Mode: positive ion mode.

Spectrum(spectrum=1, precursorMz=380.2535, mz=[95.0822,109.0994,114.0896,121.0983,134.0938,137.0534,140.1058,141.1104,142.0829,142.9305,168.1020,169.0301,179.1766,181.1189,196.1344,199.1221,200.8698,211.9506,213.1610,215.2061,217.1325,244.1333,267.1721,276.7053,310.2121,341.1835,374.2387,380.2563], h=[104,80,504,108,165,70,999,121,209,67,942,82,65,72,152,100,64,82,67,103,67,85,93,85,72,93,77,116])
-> Ion formula probably C20H34N3O4+. (p = 0.59). Elutes at 9.1 min.
Peak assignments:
310.2121 C16H28N3O3+ loss of C4H6O
267.1721 C19H23O+
217.1325 C13H17N2O+
213.1610 C16H21+
199.1221 C13H15N2+
179.1766 C13H23+
168.1020 C9H14NO2+
140.1058 C8H14NO+
137.0534 C3H9N2O4+
134.0938 C9H12N+
121.0983 C9H13+
114.0896 C6H12NO+
109.0994 C8H13+

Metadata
Sample origin: Xenorhabdus
Acquired on: impact
Preparation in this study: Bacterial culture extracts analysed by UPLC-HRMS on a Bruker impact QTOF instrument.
Title: Xenorhabdus Photorhabdus GoetheUni
Keywords: Xenorhabdus, Photorhabus
